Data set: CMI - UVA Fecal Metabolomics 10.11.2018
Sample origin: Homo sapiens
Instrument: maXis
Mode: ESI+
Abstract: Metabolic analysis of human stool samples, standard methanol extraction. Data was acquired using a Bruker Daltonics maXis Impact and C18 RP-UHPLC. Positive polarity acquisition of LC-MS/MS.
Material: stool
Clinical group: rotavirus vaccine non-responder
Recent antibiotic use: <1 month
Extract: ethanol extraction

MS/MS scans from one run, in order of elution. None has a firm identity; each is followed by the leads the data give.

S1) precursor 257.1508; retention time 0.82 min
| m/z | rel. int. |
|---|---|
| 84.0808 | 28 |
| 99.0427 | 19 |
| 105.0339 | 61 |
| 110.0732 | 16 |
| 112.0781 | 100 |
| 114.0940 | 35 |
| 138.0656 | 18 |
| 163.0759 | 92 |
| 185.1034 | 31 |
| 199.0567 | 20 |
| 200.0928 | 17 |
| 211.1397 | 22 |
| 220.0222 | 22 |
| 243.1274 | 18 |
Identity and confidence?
Fragments with one fitting formula: 84.0808 C5H10N+. Often a marker: 84.0808 (lysine or pipecolate immonium); isomers are possible. Formula: undetermined. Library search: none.

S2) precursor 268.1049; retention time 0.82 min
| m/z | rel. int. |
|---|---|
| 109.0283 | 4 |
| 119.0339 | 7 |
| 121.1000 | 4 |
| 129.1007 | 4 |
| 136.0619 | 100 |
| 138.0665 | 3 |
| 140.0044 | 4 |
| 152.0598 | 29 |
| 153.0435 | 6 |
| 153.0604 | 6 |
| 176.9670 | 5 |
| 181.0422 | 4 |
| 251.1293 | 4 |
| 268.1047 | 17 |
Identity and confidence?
Mass differences fit C5H8O4 to 136.0619. Fragments: 136.0619 C5H6N5+, 119.0339 C4H7O4+. Tentatively Adenosine, Nc1ncnc2c1ncn2C1OC(CO)C(O)C1O or a related isomer (C10H13N5O4, [M+H]+). Likely class: Purine nucleosides.
Possible structures for C10H13N5O4 [M+H]+ (probability): 0.07 Adenosine, Nc1ncnc2c1ncn2C1OC(CO)C(O)C1O; 0.06 2-(hydroxymethyl)-5-(2-imino-1H-purin-9-yl)oxolane-3,4-diol, N=c1nc2c(c[nH]1)ncn2C1OC(CO)C(O)C1O; 0.03 2-(6-aminopurin-9-yl)-4-(hydroxymethyl)oxolane-3,4-diol, Nc1ncnc2c1ncn2C1OCC(O)(CO)C1O; 0.84 other

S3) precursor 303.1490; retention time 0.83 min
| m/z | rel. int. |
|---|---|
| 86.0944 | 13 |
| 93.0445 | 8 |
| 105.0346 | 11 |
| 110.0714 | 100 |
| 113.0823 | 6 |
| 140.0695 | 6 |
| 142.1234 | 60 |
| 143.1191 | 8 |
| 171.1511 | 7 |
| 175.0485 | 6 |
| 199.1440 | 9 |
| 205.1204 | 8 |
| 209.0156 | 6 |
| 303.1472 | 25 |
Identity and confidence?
Fragments with one fitting formula: 113.0823 C4H9N4+, 110.0714 C5H8N3+, 93.0445 C5H5N2+. Often a marker: 110.0714 (histidine immonium); isomers are possible. Formula: undetermined. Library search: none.

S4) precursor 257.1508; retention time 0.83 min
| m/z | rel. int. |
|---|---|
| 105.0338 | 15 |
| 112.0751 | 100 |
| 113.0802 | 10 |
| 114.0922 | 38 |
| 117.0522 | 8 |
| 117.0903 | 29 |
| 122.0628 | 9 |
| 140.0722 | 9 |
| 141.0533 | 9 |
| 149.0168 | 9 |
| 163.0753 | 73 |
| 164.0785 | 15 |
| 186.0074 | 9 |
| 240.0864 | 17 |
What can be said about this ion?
Formula: undetermined. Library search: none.

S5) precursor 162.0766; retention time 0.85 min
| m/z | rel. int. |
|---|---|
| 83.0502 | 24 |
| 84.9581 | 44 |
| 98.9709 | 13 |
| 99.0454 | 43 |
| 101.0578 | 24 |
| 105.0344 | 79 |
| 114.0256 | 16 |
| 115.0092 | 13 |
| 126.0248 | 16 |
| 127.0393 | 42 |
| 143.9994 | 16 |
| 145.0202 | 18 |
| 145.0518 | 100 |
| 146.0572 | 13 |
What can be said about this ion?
Mass differences fit H2O + NH3 to 127.0393. Composition C6H12NO4+; not identified further. This scan alone may not settle the call. Some main peaks are unassigned, so the spectrum may be mixed.

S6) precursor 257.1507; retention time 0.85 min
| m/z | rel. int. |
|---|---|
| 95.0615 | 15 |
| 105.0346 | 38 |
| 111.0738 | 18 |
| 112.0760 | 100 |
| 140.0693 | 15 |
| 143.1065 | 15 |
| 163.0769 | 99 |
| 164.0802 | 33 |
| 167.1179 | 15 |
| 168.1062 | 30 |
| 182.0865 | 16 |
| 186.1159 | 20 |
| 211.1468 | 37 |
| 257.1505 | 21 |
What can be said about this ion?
Fragments with one fitting formula: 167.1179 C9H15N2O+, 143.1065 C8H15O2+, 112.0760 C6H10NO+. Formula: undetermined. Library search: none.

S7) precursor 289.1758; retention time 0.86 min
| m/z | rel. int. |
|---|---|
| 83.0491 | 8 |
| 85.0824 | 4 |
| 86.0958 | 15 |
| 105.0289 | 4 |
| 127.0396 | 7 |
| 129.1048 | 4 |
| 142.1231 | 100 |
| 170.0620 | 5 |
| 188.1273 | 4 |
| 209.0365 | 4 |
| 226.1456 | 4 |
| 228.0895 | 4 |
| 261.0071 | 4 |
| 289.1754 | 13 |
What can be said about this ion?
Mass differences fit C8H13NO5 to 86.0958. Fragments with one fitting formula: 142.1231 C8H16NO+, 86.0958 C5H12N+, 83.0491 C5H7O+. Often a marker: 86.0958 (leucine or isoleucine immonium); isomers are possible. Formula candidates: C13H25N2O5+ (score 0.18, explains 45%). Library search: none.

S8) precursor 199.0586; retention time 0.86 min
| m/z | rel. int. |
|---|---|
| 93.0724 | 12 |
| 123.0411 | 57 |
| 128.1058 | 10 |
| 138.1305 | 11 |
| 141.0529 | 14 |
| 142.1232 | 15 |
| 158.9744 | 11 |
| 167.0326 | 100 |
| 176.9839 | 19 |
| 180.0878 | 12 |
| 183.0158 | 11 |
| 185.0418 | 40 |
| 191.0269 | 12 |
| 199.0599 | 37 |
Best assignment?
Mass differences fit CH4O to 167.0326. Formula: undetermined. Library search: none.

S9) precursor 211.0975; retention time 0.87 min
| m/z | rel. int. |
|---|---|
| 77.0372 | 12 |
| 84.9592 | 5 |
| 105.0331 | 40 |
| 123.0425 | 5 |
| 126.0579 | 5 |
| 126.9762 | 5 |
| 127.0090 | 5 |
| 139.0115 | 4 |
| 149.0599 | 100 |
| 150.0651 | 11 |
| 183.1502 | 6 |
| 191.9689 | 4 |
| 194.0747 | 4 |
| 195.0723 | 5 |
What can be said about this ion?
Composition C11H15O4+; not identified further. This scan alone may not settle the call.
Possible structures for C11H14O4 [M+H]+ (probability): 0.17 2-(2-Hydroxyethoxy)ethyl benzoate, O=C(OCCOCCO)c1ccccc1; 0.83 other

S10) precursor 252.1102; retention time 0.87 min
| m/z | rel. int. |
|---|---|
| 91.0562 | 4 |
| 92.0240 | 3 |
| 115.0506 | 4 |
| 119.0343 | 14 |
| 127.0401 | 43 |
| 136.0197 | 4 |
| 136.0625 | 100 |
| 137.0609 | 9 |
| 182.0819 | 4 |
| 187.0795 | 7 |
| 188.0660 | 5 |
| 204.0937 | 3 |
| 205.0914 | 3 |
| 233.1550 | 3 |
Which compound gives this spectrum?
C10H14N5O3+; most likely C10H13N5O3 as [M+H]+. No structure assigned.
Possible structures for C10H13N5O3 [M+H]+ (probability): 0.10 cordycepin, Nc1ncnc2c1ncn2C1OC(CO)CC1O; 0.07 Oxetanocin A, Nc1ncnc2c1ncn2C1OC(CO)C1CO; 0.04 5'-deoxyadenosine, CC1OC(n2cnc3c(N)ncnc32)C(O)C1O; 0.79 other

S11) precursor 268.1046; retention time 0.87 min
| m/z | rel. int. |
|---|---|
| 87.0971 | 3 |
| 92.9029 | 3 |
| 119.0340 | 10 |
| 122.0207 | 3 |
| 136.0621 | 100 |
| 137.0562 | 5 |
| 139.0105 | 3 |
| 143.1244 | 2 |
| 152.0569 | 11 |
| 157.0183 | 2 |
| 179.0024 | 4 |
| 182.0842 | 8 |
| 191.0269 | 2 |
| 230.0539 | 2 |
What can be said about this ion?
Mass differences fit C5H8O4 to 136.0621. Tentatively Adenosine, Nc1ncnc2c1ncn2C1OC(CO)C(O)C1O or a related isomer (C10H13N5O4, [M+H]+). This scan alone may not settle the call.
Possible structures for C10H13N5O4 [M+H]+ (probability): 0.06 Adenosine, Nc1ncnc2c1ncn2C1OC(CO)C(O)C1O; 0.05 2-(hydroxymethyl)-5-(2-imino-1H-purin-9-yl)oxolane-3,4-diol, N=c1nc2c(c[nH]1)ncn2C1OC(CO)C(O)C1O; 0.03 2-(6-aminopurin-9-yl)-4-(hydroxymethyl)oxolane-3,4-diol, Nc1ncnc2c1ncn2C1OCC(O)(CO)C1O; 0.86 other

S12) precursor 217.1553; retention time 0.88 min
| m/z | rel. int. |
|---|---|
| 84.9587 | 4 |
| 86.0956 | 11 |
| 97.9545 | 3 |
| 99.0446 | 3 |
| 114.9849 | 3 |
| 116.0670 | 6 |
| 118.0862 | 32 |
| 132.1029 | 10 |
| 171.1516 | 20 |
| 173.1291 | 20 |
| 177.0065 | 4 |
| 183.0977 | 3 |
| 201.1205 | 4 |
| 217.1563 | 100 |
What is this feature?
Fragments with one fitting formula: 118.0862 C5H12NO2+, 99.0446 C5H7O2+. Formula: undetermined. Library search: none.

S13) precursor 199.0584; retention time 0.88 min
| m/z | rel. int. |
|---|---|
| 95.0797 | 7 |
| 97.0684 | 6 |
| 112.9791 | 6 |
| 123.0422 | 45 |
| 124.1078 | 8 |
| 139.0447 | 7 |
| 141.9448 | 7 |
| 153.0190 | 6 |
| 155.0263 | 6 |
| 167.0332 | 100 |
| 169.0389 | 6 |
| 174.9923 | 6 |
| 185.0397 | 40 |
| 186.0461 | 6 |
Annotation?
Tentative composition C7H12NaO5+. Another ion of the same compound would help confirm this. Some main peaks are unassigned, so the spectrum may be mixed.

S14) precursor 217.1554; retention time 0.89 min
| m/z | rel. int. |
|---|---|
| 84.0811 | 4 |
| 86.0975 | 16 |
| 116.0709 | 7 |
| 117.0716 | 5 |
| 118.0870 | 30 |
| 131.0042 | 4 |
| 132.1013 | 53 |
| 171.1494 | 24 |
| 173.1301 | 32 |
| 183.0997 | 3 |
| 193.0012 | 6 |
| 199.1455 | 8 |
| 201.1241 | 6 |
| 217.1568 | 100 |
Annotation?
Mass differences fit CH2O2 to 171.1494. Fragments with one fitting formula: 171.1494 C9H19N2O+, 116.0709 C5H10NO2+, 84.0811 C5H10N+. Formula: undetermined. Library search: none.

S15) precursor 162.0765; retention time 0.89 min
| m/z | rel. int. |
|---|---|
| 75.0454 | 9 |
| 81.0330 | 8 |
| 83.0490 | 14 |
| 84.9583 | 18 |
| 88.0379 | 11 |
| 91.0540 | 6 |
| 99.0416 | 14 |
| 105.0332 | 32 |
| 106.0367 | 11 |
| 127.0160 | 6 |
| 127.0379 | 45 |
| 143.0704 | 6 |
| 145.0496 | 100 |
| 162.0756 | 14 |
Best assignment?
Mass differences fit NH3 to 145.0496, H2O + NH3 to 127.0379. Composition C6H12NO4+; not identified further. This scan alone may not settle the call.

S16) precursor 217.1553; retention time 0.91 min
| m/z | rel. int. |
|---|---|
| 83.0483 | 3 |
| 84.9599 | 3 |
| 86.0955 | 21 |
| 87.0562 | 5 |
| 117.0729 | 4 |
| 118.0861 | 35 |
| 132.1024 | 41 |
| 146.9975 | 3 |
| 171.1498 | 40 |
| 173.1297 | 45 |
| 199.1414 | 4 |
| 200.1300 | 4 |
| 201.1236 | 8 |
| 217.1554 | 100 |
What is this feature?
Mass differences fit CH2O2 to 171.1498. C10H21N2O3+; most likely C10H20N2O3 as [M+H]+. No structure assigned. This scan alone may not settle the call.

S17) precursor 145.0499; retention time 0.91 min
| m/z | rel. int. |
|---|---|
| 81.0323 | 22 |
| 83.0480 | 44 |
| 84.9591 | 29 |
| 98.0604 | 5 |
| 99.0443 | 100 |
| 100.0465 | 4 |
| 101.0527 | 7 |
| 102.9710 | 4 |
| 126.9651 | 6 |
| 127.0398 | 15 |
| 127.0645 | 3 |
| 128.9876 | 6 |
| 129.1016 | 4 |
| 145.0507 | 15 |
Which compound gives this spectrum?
Mass differences fit H2O to 127.0398, CH2O2 to 99.0443, CH2O2 + H2O to 81.0323. Composition C6H9O4+; not identified further. This scan alone may not settle the call.

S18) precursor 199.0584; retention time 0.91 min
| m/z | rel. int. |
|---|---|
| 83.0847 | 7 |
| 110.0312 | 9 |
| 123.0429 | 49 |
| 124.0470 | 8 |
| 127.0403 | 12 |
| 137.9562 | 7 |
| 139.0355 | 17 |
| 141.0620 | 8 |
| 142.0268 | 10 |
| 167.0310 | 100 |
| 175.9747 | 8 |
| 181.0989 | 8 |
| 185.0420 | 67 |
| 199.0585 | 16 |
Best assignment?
Mass differences fit CH4O to 167.0310, C2H4O2 to 139.0355. Tentative composition C7H12NaO5+. Another ion of the same compound would help confirm this.

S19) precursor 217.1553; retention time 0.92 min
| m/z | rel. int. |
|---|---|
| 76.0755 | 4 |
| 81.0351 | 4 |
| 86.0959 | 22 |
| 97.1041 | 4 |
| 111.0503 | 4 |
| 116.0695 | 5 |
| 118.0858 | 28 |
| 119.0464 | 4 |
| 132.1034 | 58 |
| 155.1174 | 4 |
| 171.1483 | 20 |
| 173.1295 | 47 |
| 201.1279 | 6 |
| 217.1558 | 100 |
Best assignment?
Mass differences fit CH2O2 to 171.1483. Composition C10H21N2O3+; not identified further. This scan alone may not settle the call.

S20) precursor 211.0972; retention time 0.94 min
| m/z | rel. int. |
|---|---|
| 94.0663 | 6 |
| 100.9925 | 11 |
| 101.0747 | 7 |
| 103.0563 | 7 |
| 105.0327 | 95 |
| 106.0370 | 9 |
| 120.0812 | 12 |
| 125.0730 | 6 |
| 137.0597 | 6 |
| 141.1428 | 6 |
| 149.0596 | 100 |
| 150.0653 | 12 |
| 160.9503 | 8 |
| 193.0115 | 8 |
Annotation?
Fragments with one fitting formula: 120.0812 C8H10N+. Formula candidates: C11H15O4+ (score 0.23, explains 32%). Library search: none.

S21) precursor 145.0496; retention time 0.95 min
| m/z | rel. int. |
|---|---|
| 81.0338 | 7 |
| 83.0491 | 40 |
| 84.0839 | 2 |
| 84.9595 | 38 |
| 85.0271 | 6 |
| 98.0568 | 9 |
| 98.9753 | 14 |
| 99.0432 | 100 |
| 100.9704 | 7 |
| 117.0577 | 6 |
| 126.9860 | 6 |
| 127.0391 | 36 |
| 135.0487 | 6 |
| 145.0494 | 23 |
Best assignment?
Mass differences fit H2O to 127.0391, CH2O2 to 99.0432. Composition C6H9O4+; not identified further. This scan alone may not settle the call.

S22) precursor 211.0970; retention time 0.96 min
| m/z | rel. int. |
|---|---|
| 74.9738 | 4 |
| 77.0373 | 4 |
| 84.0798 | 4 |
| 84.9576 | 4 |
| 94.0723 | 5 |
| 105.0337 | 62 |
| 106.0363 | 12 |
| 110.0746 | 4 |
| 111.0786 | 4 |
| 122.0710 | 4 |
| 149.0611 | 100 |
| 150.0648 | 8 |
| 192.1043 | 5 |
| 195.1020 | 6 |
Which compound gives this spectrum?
Composition C11H15O4+; not identified further. This scan alone may not settle the call.

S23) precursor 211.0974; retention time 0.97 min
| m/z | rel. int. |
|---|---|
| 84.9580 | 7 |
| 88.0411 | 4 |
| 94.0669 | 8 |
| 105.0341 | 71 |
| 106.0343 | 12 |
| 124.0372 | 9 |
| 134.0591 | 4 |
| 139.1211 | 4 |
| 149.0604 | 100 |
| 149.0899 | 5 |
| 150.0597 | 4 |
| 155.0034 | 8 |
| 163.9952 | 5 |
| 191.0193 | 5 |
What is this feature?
C11H15O4+; most likely C11H14O4 as [M+H]+. No structure assigned. This scan alone may not settle the call.
Possible structures for C11H14O4 [M+H]+ (probability): 0.35 2-(2-Hydroxyethoxy)ethyl benzoate, O=C(OCCOCCO)c1ccccc1; 0.17 2-(methoxymethoxy)ethyl benzoate, COCOCCOC(=O)c1ccccc1; 0.48 other

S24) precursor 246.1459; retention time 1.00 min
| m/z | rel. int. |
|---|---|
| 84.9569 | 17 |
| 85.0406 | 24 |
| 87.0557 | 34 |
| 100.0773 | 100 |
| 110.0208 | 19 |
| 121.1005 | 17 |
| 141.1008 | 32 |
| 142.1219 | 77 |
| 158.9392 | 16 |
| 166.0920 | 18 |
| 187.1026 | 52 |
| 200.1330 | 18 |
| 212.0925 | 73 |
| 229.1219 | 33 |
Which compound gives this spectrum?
Tentative composition C10H20N3O4+. This scan alone may not settle the call. Some main peaks are unassigned, so the spectrum may be mixed.

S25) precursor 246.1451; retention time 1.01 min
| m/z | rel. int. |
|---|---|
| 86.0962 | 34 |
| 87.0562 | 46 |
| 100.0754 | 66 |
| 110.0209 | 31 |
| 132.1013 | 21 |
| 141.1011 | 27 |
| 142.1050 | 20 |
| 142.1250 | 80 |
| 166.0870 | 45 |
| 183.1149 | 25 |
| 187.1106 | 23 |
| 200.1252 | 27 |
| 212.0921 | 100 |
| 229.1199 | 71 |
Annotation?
Peaks explained: 166.0870 C9H12NO2+, 100.0754 C5H10NO+, 87.0562 C3H7N2O+, 86.0962 C5H12N+. Tentative composition C10H20N3O4+.

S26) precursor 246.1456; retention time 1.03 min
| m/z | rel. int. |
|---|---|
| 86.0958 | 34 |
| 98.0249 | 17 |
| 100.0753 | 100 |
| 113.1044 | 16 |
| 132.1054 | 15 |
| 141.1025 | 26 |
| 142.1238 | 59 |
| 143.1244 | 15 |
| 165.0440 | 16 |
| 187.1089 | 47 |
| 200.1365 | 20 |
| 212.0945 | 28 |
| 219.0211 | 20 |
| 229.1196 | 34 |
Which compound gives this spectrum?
C10H20N3O4+; most likely C10H19N3O4 as [M+H]+. No structure assigned.

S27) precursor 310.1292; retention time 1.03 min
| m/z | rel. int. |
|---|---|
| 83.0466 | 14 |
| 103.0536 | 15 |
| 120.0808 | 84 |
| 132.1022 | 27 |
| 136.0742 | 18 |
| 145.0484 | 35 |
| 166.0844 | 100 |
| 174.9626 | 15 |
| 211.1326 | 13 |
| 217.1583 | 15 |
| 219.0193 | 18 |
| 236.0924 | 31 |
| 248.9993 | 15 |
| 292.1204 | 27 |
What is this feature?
C15H20NO6+; most likely C15H19NO6 as [M+H]+. No structure assigned.

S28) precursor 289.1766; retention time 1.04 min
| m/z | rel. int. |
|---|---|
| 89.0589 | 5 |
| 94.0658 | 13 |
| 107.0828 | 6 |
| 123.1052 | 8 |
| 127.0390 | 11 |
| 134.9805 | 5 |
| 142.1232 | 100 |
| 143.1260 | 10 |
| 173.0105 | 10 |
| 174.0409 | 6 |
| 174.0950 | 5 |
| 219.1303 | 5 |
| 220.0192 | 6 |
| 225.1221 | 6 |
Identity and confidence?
Tentative composition C13H25N2O5+.

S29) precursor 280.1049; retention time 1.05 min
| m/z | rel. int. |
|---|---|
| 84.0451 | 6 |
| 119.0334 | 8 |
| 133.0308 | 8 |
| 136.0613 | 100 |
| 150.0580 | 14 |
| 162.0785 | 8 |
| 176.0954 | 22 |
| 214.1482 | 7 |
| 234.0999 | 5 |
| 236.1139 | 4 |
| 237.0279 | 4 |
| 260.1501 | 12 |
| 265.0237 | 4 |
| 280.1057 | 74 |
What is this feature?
Formula: undetermined. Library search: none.
